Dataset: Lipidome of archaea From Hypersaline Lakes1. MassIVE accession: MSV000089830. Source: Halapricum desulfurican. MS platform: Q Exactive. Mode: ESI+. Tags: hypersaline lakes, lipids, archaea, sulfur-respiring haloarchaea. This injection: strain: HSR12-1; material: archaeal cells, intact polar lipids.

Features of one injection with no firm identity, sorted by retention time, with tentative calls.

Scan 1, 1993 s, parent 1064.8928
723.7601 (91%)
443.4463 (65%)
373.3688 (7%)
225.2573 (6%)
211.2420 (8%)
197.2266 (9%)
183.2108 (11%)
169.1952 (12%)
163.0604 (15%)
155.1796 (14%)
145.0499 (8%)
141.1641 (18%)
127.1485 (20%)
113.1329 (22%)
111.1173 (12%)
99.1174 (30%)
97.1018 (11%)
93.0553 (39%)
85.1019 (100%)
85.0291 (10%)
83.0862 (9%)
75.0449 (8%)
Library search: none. No confident formula. Low-mass fragments fit 127.1485 C9H19+, 113.1329 C8H17+, 99.1174 C7H15+, 93.0553 C3H9O3+, 85.1019 C6H13+.

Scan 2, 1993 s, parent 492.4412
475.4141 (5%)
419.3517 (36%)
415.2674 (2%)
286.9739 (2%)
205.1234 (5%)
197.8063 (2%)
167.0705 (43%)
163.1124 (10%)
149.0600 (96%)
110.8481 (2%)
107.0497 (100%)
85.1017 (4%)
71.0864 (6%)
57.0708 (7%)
Tentatively octadecyl 3-(3-tert-butyl-4-hydroxyphenyl)propanoate, CCCCCCCCCCCCCCCCCCOC(=O)CCc1ccc(O)c(C(C)(C)C)c1 or a related isomer (C31H54O3, [M+NH4]+). Class: Fatty Acyls.
Ranked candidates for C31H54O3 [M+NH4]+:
- octadecyl 3-(3-tert-butyl-4-hydroxyphenyl)propanoate, CCCCCCCCCCCCCCCCCCOC(=O)CCc1ccc(O)c(C(C)(C)C)c1 (0.41)
- tetradecyl 3-(3,5-ditert-butyl-4-hydroxyphenyl)propanoate, CCCCCCCCCCCCCCOC(=O)CCc1cc(C(C)(C)C)c(O)c(C(C)(C)C)c1 (0.04)
- something else (0.55)

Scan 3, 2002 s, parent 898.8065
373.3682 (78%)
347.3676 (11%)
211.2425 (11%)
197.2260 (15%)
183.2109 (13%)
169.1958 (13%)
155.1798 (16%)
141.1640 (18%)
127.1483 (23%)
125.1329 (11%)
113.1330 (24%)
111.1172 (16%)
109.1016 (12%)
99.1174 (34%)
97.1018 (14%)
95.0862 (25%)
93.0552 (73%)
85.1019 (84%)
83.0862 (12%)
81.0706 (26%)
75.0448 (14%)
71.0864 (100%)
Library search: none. No confident formula. Low-mass fragments fit 99.1174 C7H15+, 93.0552 C3H9O3+, 85.1019 C6H13+, 81.0706 C6H9+, 71.0864 C5H11+.

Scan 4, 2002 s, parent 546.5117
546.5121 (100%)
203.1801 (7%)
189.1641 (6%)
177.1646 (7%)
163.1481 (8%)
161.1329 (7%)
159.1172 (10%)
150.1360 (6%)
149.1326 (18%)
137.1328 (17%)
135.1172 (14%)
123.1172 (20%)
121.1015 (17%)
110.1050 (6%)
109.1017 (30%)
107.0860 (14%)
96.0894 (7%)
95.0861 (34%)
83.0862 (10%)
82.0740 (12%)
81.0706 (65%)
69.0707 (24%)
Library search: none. No confident formula. Low-mass fragments fit 123.1172 C9H15+, 121.1015 C9H13+, 109.1017 C8H13+, 95.0861 C7H11+, 81.0706 C6H9+.

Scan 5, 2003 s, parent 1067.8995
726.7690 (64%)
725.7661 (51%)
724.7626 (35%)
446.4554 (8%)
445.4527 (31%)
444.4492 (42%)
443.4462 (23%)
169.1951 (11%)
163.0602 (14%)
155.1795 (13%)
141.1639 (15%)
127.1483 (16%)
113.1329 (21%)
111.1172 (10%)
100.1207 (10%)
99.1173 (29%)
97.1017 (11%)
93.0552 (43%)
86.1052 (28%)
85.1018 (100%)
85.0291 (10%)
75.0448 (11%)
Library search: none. No confident formula. Low-mass fragments fit 127.1483 C9H19+, 113.1329 C8H17+, 99.1173 C7H15+, 93.0552 C3H9O3+, 85.1018 C6H13+.

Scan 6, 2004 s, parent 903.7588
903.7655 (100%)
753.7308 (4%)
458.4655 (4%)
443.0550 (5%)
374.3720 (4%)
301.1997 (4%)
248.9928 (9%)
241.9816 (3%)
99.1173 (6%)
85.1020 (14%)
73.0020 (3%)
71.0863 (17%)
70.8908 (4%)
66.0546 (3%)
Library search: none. No confident formula. Low-mass fragments fit 99.1173 C7H15+, 85.1020 C6H13+, 71.0863 C5H11+.

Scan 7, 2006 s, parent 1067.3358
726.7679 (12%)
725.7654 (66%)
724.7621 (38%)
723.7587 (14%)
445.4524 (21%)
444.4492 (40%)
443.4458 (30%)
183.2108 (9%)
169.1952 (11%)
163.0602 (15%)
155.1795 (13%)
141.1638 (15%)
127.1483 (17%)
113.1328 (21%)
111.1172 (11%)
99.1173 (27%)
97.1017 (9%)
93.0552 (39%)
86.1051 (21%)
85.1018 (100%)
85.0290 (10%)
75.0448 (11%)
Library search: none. No confident formula. Low-mass fragments fit 127.1483 C9H19+, 113.1328 C8H17+, 99.1173 C7H15+, 93.0552 C3H9O3+, 85.1018 C6H13+.

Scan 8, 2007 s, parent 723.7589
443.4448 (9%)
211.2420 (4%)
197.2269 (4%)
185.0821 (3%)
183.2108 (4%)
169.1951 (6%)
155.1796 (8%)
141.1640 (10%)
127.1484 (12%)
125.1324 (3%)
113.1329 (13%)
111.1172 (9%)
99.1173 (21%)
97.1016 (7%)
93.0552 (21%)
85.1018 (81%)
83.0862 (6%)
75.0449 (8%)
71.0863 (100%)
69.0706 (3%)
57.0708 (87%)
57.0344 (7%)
C48H99O3+; most likely C48H98O3 as [M+H]+. No structure assigned.
Ranked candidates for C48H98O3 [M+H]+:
- CC(C)CCCC(C)CCCC(C)CCCC(C)CCCC(C)CCOC(CO)COCCC(C)CCCC(C)CCCC(C)CCCC(C)C (0.08)
- CC(C)CCCC(C)CCCC(C)CCCC(C)CCCC(C)CCOCC(CO)OCCC(C)CCCC(C)CCCC(C)CCCC(C)C (in silico) (0.03)
- something else (0.89)

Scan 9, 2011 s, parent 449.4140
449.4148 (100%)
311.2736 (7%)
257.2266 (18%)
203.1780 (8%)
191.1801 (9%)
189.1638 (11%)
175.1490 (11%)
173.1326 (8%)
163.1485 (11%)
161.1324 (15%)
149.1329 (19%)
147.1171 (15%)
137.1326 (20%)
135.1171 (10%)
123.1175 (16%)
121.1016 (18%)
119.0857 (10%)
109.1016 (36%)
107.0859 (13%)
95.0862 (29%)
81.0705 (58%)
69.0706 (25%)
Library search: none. Formula candidates: C33H53+ (79% of fragment height). Low-mass fragments fit 137.1326 C10H17+, 109.1016 C8H13+, 95.0862 C7H11+, 81.0705 C6H9+, 69.0706 C5H9+.

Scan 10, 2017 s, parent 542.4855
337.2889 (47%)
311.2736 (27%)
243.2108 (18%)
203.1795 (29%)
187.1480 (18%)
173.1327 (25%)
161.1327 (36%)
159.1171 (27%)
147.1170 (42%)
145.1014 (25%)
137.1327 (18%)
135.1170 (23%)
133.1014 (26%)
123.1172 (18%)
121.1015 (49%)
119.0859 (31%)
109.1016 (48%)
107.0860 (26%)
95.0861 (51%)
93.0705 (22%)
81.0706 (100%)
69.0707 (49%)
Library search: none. No confident formula. Low-mass fragments fit 121.1015 C9H13+, 109.1016 C8H13+, 95.0861 C7H11+, 81.0706 C6H9+, 69.0707 C5H9+.

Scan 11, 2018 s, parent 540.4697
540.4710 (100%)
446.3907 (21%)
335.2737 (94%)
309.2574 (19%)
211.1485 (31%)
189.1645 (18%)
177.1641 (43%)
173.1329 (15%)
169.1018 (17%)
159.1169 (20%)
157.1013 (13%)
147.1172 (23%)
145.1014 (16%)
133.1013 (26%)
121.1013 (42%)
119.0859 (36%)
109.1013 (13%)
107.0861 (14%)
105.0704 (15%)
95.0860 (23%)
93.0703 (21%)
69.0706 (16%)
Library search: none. No confident formula. Low-mass fragments fit 147.1172 C11H15+, 121.1013 C9H13+, 119.0859 C9H11+, 95.0860 C7H11+, 93.0703 C7H9+.

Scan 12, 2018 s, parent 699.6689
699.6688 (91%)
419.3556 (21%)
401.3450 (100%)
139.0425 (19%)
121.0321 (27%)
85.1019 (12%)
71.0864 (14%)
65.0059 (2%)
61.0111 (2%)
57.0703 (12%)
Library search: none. No confident formula. Low-mass fragments fit 85.1019 C6H13+, 71.0864 C5H11+, 57.0703 C4H9+.

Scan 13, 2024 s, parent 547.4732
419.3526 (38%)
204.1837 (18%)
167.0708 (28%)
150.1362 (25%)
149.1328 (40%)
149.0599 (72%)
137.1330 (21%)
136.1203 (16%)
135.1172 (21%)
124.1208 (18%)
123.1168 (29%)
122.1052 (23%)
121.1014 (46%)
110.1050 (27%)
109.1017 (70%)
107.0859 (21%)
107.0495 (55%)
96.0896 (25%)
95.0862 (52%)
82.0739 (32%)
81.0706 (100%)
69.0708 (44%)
Best ion formula, uncertain: C35H63O4+.

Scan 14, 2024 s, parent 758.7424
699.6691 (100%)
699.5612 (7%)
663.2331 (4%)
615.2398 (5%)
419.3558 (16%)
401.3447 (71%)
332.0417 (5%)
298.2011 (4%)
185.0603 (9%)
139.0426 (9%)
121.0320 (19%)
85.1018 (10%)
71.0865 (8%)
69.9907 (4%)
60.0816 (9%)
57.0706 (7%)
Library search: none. No confident formula. Low-mass fragments fit 85.1018 C6H13+, 60.0816 C3H10N+, 57.0706 C4H9+.

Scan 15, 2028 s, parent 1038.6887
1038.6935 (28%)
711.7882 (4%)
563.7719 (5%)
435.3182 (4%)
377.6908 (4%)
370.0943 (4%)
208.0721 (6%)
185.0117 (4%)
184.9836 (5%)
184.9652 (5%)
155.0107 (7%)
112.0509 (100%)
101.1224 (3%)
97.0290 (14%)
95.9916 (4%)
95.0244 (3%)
Tentatively CDP-2,3-bis-O-(phytanyl)-glycerol, CC(C)CCCC(C)CCCC(C)CCCC(C)CCOCC(COP(=O)(O)OP(=O)(O)OCC1OC(n2ccc(N)nc2=O)C(O)C1O)OCCC(C)CCCC(C)CCCC(C)CCCC(C)C or a related isomer (C52H101N3O13P2, [M+H]+).
Ranked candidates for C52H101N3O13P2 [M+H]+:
- CDP-2,3-bis-O-(phytanyl)-glycerol, CC(C)CCCC(C)CCCC(C)CCCC(C)CCOCC(COP(=O)(O)OP(=O)(O)OCC1OC(n2ccc(N)nc2=O)C(O)C1O)OCCC(C)CCCC(C)CCCC(C)CCCC(C)C (0.35)
- something else (0.65)

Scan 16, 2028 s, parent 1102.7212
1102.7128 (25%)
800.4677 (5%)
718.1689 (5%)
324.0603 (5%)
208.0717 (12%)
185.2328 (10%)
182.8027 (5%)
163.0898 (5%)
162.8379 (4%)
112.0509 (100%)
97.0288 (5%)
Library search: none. No confident formula. Low-mass fragments fit 112.0509 C4H6N3O+, 97.0288 C5H5O2+.

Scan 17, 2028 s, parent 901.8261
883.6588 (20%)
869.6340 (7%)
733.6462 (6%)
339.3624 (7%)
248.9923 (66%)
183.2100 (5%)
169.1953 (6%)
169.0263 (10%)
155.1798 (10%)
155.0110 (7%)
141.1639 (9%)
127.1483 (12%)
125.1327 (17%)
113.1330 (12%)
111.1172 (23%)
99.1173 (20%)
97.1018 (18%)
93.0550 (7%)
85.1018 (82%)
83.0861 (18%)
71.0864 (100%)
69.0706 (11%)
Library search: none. No confident formula. Low-mass fragments fit 111.1172 C8H15+, 99.1173 C7H15+, 97.1018 C7H13+, 85.1018 C6H13+, 71.0864 C5H11+.

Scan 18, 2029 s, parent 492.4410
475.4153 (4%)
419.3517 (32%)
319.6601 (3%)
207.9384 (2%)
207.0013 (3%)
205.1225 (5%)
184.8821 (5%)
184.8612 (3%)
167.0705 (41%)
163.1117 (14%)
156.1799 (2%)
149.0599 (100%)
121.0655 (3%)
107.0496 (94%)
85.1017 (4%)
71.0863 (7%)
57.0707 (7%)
Tentatively octadecyl 3-(3-tert-butyl-4-hydroxyphenyl)propanoate, CCCCCCCCCCCCCCCCCCOC(=O)CCc1ccc(O)c(C(C)(C)C)c1 or a related isomer (C31H54O3, [M+NH4]+). Class: Fatty Acyls.
Ranked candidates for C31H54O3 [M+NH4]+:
- octadecyl 3-(3-tert-butyl-4-hydroxyphenyl)propanoate, CCCCCCCCCCCCCCCCCCOC(=O)CCc1ccc(O)c(C(C)(C)C)c1 (0.41)
- tetradecyl 3-(3,5-ditert-butyl-4-hydroxyphenyl)propanoate, CCCCCCCCCCCCCCOC(=O)CCc1cc(C(C)(C)C)c(O)c(C(C)(C)C)c1 (0.04)
- something else (0.55)

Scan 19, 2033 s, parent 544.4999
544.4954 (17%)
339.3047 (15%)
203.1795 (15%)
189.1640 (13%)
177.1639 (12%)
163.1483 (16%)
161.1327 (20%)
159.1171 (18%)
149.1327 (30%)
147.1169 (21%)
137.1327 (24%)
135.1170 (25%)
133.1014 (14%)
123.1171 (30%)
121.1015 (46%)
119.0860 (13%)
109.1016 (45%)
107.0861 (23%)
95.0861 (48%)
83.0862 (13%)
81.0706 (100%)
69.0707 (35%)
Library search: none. No confident formula. Low-mass fragments fit 149.1327 C11H17+, 121.1015 C9H13+, 109.1016 C8H13+, 95.0861 C7H11+, 81.0706 C6H9+.

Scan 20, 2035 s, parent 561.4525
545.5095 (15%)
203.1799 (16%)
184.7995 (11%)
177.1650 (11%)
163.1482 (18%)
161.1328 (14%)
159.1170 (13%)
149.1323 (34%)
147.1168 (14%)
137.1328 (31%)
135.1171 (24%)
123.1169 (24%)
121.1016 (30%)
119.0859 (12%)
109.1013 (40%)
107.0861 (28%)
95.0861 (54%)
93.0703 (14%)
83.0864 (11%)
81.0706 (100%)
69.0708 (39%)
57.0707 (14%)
C35H61O5+; most likely C35H60O5 as [M+H]+. No structure assigned. Class: Prenol lipids.

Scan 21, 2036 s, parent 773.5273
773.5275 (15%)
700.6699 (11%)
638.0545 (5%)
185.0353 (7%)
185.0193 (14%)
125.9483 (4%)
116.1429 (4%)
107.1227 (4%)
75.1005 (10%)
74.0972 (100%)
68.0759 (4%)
Best ion formula, uncertain: C51H74KO3+. This ion alone may not settle the call. Some main peaks are unassigned, so the spectrum may be mixed.

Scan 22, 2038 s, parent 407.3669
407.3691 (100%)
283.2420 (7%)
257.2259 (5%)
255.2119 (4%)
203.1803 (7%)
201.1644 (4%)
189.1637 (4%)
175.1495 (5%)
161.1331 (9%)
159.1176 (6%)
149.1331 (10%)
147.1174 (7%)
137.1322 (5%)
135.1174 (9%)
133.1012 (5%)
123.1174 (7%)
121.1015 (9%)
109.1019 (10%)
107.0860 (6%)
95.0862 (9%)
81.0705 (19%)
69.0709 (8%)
Composition C30H47+; not identified further. A better scan would help confirm this.
